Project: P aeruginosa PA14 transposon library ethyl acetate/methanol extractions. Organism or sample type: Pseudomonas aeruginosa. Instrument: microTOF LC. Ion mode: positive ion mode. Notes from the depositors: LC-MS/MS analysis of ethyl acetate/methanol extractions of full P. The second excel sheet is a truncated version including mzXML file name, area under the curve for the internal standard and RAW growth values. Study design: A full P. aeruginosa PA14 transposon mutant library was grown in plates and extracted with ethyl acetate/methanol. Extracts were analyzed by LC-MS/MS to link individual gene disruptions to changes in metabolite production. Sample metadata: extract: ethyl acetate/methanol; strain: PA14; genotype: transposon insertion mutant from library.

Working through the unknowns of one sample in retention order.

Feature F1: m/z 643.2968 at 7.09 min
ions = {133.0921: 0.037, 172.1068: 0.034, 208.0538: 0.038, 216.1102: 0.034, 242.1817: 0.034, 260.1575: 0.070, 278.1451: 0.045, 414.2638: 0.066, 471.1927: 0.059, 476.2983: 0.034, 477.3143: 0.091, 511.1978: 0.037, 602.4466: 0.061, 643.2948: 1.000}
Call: Likely formula C33H50O7P2 ([M+Na]+, ion C33H50NaO7P2+). Another ion of the same compound would help confirm this.

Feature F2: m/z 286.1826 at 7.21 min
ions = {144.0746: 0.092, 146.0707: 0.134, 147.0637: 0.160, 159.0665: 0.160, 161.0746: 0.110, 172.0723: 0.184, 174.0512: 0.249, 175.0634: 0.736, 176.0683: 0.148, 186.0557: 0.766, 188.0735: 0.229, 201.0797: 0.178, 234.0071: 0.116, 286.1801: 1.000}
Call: Tentative composition C18H24NO2+. A better scan would help confirm this.
Peak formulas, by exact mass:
- m/z 186.0557 C11H8NO2+
- m/z 286.1801 precursor
Chance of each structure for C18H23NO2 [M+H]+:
- 1-hydroxy-2-(non-1-en-1-yl)quinolin-4-one, CCCCCCCC=Cc1cc(=O)c2ccccc2n1O (9%)
- 1-hydroxy-2-[(E)-non-2-enyl]quinolin-4-one, CCCCCCC=CCc1cc(=O)c2ccccc2n1O (6%)
- CCCCCC=CCc1c(C)c(O)c2ccccc2[n+]1[O-] (4%)
- not listed (81%)

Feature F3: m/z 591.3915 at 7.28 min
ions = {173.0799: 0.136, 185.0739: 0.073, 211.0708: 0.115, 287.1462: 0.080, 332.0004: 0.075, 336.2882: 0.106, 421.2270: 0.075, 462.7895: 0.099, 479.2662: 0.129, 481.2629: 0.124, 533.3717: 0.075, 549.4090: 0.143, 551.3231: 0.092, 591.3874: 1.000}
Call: Tentative composition C36H57NaO3P+. Another ion of the same compound would help confirm this.

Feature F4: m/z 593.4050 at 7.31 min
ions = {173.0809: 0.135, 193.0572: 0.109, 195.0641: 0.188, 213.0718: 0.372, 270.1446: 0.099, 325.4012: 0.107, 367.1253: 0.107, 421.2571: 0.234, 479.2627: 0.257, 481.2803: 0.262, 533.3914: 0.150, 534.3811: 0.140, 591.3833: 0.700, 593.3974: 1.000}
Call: Likely formula C32H58O8 ([M+Na]+, ion C32H58NaO8+). A better scan would help confirm this.
Peak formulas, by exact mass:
- m/z 173.0809 C8H13O4+
- m/z 421.2571 C22H38NaO6+
- m/z 479.2627 C24H40NaO8+
- m/z 481.2803 C24H42NaO8+
- m/z 593.3974 precursor
Chance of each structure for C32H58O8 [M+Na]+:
- tris(2-ethylhexyl) 2-acetyloxypropane-1,2,3-tricarboxylate, CCCCC(CC)COC(=O)CC(CC(=O)OCC(CC)CCCC)(OC(C)=O)C(=O)OCC(CC)CCCC (35%)
- not listed (65%)

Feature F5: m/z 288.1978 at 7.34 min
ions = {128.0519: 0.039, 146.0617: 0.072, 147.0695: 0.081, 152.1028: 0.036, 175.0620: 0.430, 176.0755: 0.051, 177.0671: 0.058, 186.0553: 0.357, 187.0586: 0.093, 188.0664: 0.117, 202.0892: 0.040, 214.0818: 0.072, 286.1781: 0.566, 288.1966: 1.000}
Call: Likely calcium adduct ion: CaC17H30N+.

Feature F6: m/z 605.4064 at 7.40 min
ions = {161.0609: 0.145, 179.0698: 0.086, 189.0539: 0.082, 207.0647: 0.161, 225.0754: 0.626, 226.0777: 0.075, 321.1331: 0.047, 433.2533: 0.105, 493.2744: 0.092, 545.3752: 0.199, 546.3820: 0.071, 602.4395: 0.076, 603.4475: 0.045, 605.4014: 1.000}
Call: Tentative composition C33H58NaO8+.
Peak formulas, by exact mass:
- m/z 161.0609 C10H9O2+
- m/z 433.2533 C23H38NaO6+
- m/z 493.2744 C25H42NaO8+
- m/z 545.3752 C31H54NaO6+ loss of C2H4O2
- m/z 605.4014 precursor

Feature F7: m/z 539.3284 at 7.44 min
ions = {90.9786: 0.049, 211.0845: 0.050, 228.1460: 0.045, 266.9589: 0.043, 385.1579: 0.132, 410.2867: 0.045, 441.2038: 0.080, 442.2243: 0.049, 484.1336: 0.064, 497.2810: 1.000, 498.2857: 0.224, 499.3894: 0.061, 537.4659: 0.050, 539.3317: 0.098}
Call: Likely formula C31H49O4P ([M+Na]+, ion C31H49NaO4P+). Another ion of the same compound would help confirm this.
Peak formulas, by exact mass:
- m/z 385.1579 C20H27NaO4P+
- m/z 497.2810 C28H43NaO4P+ loss of C3H6
- m/z 539.3317 precursor

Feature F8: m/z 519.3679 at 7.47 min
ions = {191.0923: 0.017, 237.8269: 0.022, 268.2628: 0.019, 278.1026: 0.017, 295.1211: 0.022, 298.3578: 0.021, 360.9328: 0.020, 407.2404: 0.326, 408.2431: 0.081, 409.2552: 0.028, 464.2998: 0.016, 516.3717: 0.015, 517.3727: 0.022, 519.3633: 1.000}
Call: Likely formula C29H52O6 ([M+Na]+, ion C29H52NaO6+).
Peak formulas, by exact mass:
- m/z 191.0923 C8H15O5+
- m/z 407.2404 C21H36NaO6+
- m/z 519.3633 precursor

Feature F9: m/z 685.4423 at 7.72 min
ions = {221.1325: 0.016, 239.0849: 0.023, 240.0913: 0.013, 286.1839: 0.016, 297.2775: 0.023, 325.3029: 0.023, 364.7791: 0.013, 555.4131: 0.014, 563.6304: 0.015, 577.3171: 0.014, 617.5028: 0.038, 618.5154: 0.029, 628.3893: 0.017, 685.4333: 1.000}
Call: The ion is C42H63NaO4P+. Another ion of the same compound would help confirm this.

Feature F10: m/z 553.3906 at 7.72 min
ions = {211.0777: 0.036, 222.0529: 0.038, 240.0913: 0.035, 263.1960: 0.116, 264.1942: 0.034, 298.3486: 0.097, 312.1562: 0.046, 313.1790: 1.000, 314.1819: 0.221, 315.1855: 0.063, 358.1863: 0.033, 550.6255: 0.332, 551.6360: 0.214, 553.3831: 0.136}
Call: Tentative composition C30H58NaO5S+. A better scan would help confirm this.
Peak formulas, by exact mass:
- m/z 263.1960 C15H28NaO2+
- m/z 313.1790 C15H30NaO3S+
- m/z 553.3831 precursor
Chance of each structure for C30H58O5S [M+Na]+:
- Didodecyl 3,3'-sulphinylbispropionate, CCCCCCCCCCCCOC(=O)CC[S+]([O-])CCC(=O)OCCCCCCCCCCCC (24%)
- not listed (76%)

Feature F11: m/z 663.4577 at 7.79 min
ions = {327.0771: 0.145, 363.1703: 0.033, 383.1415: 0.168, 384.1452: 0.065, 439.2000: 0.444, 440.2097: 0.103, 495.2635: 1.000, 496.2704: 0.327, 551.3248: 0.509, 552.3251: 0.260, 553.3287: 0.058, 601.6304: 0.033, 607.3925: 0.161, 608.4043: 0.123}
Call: Likely Tris(2,4-di-tert-butylphenyl)phosphate, CC(C)(C)c1ccc(OP(=O)(Oc2ccc(C(C)(C)C)cc2C(C)(C)C)Oc2ccc(C(C)(C)C)cc2C(C)(C)C)c(C(C)(C)C)c1 (C42H63O4P, [M+H]+).
Peak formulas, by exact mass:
- m/z 383.1415 C22H24O4P+
- m/z 439.2000 C26H32O4P+
- m/z 495.2635 C30H40O4P+
- m/z 551.3248 C34H48O4P+
- m/z 607.3925 C38H56O4P+ loss of C4H8
Chance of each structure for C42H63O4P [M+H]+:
- Tris(2,4-di-tert-butylphenyl)phosphate, CC(C)(C)c1ccc(OP(=O)(Oc2ccc(C(C)(C)C)cc2C(C)(C)C)Oc2ccc(C(C)(C)C)cc2C(C)(C)C)c(C(C)(C)C)c1 (82%)
- not listed (18%)

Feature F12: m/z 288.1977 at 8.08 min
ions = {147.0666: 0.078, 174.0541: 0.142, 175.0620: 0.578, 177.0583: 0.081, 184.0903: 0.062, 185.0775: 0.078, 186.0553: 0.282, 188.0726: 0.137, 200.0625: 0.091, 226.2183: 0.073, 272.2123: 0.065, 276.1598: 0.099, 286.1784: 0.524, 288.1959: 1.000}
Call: Likely calcium adduct ion: CaC17H30N+.

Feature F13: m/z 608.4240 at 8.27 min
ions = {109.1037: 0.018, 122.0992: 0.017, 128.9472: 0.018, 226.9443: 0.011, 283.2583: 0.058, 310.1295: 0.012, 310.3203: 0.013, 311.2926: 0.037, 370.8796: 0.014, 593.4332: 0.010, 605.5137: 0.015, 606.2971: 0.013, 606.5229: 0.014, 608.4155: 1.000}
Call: Tentative composition C36H60NNaO3P+. Another ion of the same compound would help confirm this.

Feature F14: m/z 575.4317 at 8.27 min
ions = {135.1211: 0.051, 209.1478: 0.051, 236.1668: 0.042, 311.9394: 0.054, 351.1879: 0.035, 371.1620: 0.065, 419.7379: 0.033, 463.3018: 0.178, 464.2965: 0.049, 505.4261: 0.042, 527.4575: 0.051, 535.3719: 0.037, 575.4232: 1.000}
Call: Tentative composition C33H60NaO6+. A better scan would help confirm this.

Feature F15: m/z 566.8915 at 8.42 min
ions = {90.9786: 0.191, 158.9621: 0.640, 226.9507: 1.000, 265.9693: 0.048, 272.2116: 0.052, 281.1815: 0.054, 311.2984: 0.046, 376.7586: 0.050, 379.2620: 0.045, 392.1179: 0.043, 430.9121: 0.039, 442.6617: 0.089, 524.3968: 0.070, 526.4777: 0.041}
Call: Reads as inorganic or metal-containing ion.

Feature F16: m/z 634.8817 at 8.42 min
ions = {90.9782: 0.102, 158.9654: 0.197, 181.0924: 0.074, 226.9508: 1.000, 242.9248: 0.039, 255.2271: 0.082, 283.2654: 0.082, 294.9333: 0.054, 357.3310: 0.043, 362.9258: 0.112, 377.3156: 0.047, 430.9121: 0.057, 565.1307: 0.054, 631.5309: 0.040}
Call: Reads as inorganic or metal-containing ion.

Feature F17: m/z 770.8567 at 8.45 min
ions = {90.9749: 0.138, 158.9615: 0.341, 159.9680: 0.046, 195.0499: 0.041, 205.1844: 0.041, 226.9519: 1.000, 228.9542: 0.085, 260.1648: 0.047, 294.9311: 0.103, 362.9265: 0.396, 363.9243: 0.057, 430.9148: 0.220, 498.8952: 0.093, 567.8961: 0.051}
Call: Likely salt cluster ion: C11H7O18F6Na10+. A better scan would help confirm this.

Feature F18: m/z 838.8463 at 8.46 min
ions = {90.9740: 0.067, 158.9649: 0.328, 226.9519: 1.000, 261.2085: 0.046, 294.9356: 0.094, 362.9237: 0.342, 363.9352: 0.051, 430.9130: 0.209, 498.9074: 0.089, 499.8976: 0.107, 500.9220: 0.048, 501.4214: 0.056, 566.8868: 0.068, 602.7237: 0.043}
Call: Likely salt cluster ion: C12H8O20F6Na11+.
